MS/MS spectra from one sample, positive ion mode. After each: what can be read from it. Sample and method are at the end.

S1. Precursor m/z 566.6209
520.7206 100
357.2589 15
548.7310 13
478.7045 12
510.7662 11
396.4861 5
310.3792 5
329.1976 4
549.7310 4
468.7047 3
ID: Likely inorganic or metal-containing ion. (p = 0.65). Retention time: 73.7 min.

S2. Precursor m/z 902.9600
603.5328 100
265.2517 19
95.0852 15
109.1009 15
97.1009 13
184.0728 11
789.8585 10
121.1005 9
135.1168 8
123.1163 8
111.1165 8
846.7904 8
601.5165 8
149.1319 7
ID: Low-mass fragments fit 149.1319 C11H17+, 135.1168 C10H15+, 123.1163 C9H15+, 121.1005 C9H13+, 111.1165 C8H15+, 109.1009 C8H13+, 97.1009 C7H13+, 95.0852 C7H11+. No confident formula. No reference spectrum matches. Retention time: 73.7 min.

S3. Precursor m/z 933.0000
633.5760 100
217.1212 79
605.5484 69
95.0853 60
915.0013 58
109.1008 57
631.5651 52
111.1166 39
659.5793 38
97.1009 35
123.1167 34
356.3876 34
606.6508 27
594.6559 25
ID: Low-mass fragments fit 123.1167 C9H15+, 111.1166 C8H15+, 109.1008 C8H13+, 97.1009 C7H13+, 95.0853 C7H11+. No confident formula. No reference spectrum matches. Retention time: 73.7 min.

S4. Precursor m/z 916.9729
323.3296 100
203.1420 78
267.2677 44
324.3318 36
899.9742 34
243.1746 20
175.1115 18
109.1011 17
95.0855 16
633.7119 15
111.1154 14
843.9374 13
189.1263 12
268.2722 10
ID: Low-mass fragments fit 109.1011 C8H13+, 95.0855 C7H11+. No confident formula. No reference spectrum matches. Retention time: 73.8 min.

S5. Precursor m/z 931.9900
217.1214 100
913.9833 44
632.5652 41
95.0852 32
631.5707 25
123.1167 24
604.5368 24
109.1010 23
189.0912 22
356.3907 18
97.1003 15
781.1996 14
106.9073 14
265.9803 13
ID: Neutral losses: H2O to 913.9833. Low-mass fragments fit 123.1167 C9H15+, 109.1010 C8H13+, 97.1003 C7H13+, 95.0852 C7H11+. No confident formula. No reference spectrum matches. Retention time: 73.8 min.

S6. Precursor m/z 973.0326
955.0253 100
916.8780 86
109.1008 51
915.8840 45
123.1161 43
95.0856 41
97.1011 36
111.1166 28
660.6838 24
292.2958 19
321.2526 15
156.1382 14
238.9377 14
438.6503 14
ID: Neutral losses: H2O to 955.0253. Low-mass fragments fit 156.1382 C9H18NO+, 123.1161 C9H15+, 111.1166 C8H15+, 109.1008 C8H13+, 97.1011 C7H13+, 95.0856 C7H11+. No confident formula. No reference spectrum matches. Retention time: 73.8 min.

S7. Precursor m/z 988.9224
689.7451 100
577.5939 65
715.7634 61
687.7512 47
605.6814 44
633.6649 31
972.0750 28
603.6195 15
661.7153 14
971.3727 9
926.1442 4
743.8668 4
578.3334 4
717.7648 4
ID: Tentative composition C63H122NO6+. Retention time: 73.8 min.

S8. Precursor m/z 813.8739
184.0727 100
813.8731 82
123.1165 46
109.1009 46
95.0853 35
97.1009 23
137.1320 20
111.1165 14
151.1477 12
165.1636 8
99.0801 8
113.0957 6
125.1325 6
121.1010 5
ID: Low-mass fragments fit 165.1636 C12H21+, 151.1477 C11H19+, 137.1320 C10H17+, 125.1325 C9H17+, 123.1165 C9H15+, 121.1010 C9H13+, 111.1165 C8H15+, 109.1009 C8H13+, 97.1009 C7H13+, 95.0853 C7H11+. No confident formula. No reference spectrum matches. Retention time: 73.8 min.

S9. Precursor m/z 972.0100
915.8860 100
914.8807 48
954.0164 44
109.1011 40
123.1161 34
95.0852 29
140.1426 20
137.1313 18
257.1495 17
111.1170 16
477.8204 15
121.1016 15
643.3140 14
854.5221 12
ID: Low-mass fragments fit 140.1426 C9H18N+, 137.1313 C10H17+, 123.1161 C9H15+, 121.1016 C9H13+, 111.1170 C8H15+, 109.1011 C8H13+, 95.0852 C7H11+. No confident formula. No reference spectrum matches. Retention time: 73.9 min.

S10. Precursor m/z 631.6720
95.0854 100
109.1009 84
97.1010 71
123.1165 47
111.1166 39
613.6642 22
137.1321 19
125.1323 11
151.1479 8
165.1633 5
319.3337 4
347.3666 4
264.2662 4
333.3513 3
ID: C44H87O+; most likely C44H86O as [M+H]+. No structure assigned. (p = 0.80). Retention time: 73.9 min.
Candidates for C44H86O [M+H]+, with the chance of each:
  0.08 CCCCCCCCC=CCCCCCCCCCCCCC(O)CCCCCCCCCCCC=CCCCCCCCC (in silico)
  0.03 CCCCCCCCC=CCCCCCCCCCCCCCC(=O)CCCCCCCCCCCCCCCCCCCC (in silico)
  0.89 not listed
Peaks:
  95.0854: C7H11+
  97.1010: C7H13+
  109.1009: C8H13+
  111.1166: C8H15+
  123.1165: C9H15+
  125.1323: C9H17+
  137.1321: C10H17+
  151.1479: C11H19+
  165.1633: C12H21+
  319.3337: C23H43+
  347.3666: C25H47+
  613.6642: C44H85+ (H2O lost)

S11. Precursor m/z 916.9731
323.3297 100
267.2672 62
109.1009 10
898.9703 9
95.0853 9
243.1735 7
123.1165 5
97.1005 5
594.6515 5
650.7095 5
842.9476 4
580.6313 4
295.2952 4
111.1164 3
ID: Low-mass fragments fit 123.1165 C9H15+, 109.1009 C8H13+, 97.1005 C7H13+, 95.0853 C7H11+. No confident formula. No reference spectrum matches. Retention time: 73.9 min.

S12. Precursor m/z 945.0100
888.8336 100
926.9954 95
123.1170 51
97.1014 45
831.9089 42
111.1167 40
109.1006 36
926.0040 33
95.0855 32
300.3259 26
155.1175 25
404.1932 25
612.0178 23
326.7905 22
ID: Low-mass fragments fit 123.1170 C9H15+, 111.1167 C8H15+, 109.1006 C8H13+, 97.1014 C7H13+, 95.0855 C7H11+. No confident formula. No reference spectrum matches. Retention time: 74.1 min.

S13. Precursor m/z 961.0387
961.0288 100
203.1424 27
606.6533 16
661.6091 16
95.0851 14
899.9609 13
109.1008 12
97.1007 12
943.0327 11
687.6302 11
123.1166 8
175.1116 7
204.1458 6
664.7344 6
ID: Neutral losses: H2O to 943.0327. Low-mass fragments fit 123.1166 C9H15+, 109.1008 C8H13+, 97.1007 C7H13+, 95.0851 C7H11+. No confident formula. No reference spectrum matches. Retention time: 74.2 min.

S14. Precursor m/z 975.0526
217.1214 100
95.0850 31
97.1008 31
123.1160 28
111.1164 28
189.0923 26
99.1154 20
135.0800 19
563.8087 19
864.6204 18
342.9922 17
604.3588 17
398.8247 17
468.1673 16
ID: Low-mass fragments fit 123.1160 C9H15+, 111.1164 C8H15+, 97.1008 C7H13+, 95.0850 C7H11+. No confident formula. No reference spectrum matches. Retention time: 74.2 min.

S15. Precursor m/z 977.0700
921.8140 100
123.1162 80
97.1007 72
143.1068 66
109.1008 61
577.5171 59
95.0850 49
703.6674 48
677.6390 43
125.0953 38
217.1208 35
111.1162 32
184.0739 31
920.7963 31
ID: Low-mass fragments fit 143.1068 C8H15O2+, 123.1162 C9H15+, 111.1162 C8H15+, 109.1008 C8H13+, 97.1007 C7H13+, 95.0850 C7H11+. No confident formula. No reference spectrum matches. Retention time: 74.3 min.

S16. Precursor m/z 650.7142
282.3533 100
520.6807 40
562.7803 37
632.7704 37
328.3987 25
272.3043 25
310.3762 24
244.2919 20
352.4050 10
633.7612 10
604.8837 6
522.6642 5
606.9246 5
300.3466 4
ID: Composition C44H92NO+; not identified further. This scan alone may not settle the call. Retention time: 74.3 min.

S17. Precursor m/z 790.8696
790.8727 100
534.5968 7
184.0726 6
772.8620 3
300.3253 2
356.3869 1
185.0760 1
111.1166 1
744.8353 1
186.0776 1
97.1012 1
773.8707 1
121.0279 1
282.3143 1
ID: Neutral losses: H2O to 772.8620. Low-mass fragments fit 111.1166 C8H15+, 97.1012 C7H13+. No confident formula. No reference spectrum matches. Retention time: 74.4 min.

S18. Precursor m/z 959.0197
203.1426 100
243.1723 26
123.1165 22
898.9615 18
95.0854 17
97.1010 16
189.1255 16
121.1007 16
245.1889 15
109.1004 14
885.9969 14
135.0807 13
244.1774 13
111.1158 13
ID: Low-mass fragments fit 135.0807 C9H11O+, 123.1165 C9H15+, 121.1007 C9H13+, 111.1158 C8H15+, 109.1004 C8H13+, 97.1010 C7H13+, 95.0854 C7H11+. No confident formula. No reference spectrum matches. Retention time: 74.4 min.

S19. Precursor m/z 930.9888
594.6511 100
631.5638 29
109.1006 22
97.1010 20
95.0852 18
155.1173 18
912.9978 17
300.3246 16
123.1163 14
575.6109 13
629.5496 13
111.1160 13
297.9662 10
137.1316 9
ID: Low-mass fragments fit 137.1316 C10H17+, 123.1163 C9H15+, 111.1160 C8H15+, 109.1006 C8H13+, 97.1010 C7H13+, 95.0852 C7H11+. No confident formula. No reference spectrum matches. Retention time: 74.5 min.

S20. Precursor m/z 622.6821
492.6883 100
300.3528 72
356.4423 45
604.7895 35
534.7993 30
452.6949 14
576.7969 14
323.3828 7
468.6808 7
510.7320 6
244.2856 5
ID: Likely inorganic or metal-containing ion. (p = 0.65). Retention time: 74.6 min.

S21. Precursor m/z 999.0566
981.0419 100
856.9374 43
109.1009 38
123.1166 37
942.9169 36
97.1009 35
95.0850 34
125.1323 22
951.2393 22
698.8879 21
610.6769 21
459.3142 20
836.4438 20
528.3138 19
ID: Low-mass fragments fit 125.1323 C9H17+, 123.1166 C9H15+, 109.1009 C8H13+, 97.1009 C7H13+, 95.0850 C7H11+. No confident formula. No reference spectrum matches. Retention time: 74.6 min.

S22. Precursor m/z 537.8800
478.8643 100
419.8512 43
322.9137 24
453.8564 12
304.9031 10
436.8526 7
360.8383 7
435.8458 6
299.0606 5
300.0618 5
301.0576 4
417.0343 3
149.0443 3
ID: Likely inorganic or metal-containing ion. (p = 0.80). Retention time: 74.6 min.

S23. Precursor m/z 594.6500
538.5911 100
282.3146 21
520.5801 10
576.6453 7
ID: Tentative composition C40H84NO+. (p = 0.85). Retention time: 74.6 min.
Candidates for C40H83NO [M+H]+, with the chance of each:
  0.05 CCCCCCCCCCCCCCCCCC[N+]([O-])(CCCCCCCCCCCCCCCCCC)C(C)(C)C (in silico)
  0.05 N-butyl-N-octadecyloctadecan-1-amine oxide, CCCCCCCCCCCCCCCCCC[N+]([O-])(CCCC)CCCCCCCCCCCCCCCCCC
  0.90 not listed
Peaks:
  282.3146: C19H40N+
  520.5801: C36H74N+ (C4H10O lost)
  538.5911: C36H76NO+ (C4H8 lost)
  576.6453: C40H82N+ (H2O lost)

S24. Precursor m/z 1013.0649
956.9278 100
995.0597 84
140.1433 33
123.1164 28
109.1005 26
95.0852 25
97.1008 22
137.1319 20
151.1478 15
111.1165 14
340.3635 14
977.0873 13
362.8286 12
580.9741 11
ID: Neutral losses: H2O to 995.0597, HCl to 977.0873. Low-mass fragments fit 151.1478 C11H19+, 140.1433 C9H18N+, 137.1319 C10H17+, 123.1164 C9H15+, 111.1165 C8H15+, 109.1005 C8H13+, 97.1008 C7H13+, 95.0852 C7H11+. No confident formula. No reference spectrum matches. Retention time: 74.6 min.

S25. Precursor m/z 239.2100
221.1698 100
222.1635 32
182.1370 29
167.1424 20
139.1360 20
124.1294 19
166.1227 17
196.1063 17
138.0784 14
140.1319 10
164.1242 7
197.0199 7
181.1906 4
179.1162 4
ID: Composition C14H27N2O+; not identified further. This scan alone may not settle the call. Some main peaks are unassigned, so the spectrum may be mixed. Retention time: 74.7 min.

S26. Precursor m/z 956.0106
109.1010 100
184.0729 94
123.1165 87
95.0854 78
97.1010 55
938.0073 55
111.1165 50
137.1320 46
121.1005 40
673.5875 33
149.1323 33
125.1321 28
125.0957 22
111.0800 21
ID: Low-mass fragments fit 149.1323 C11H17+, 137.1320 C10H17+, 125.1321 C9H17+, 123.1165 C9H15+, 121.1005 C9H13+, 111.1165 C8H15+, 109.1010 C8H13+, 97.1010 C7H13+, 95.0854 C7H11+. No confident formula. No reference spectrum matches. Retention time: 74.7 min.

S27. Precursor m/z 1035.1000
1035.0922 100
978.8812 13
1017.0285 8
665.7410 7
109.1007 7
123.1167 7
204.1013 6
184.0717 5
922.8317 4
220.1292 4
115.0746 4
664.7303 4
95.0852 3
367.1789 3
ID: Low-mass fragments fit 123.1167 C9H15+, 109.1007 C8H13+, 95.0852 C7H11+. No confident formula. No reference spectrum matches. Retention time: 74.8 min.

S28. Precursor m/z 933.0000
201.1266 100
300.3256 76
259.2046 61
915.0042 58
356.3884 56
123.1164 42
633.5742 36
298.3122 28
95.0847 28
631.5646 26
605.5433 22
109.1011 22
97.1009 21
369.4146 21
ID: Low-mass fragments fit 123.1164 C9H15+, 109.1011 C8H13+, 97.1009 C7H13+, 95.0847 C7H11+. No confident formula. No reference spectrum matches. Retention time: 74.8 min.

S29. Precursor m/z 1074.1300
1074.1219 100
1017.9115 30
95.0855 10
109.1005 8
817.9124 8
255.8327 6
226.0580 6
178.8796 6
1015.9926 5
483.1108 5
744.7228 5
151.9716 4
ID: Low-mass fragments fit 109.1005 C8H13+, 95.0855 C7H11+. No confident formula. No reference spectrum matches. Retention time: 74.9 min.

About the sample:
Sample origin: Homo sapiens
Acquired on: LTQ Orbitrap Velos
Preparation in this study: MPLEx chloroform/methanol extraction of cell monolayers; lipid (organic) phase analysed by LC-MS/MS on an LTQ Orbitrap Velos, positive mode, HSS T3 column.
Treatment: mock infection
Method: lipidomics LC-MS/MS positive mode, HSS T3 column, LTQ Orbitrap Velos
Material: primary human airway epithelial cells
Time: 0 h
Title: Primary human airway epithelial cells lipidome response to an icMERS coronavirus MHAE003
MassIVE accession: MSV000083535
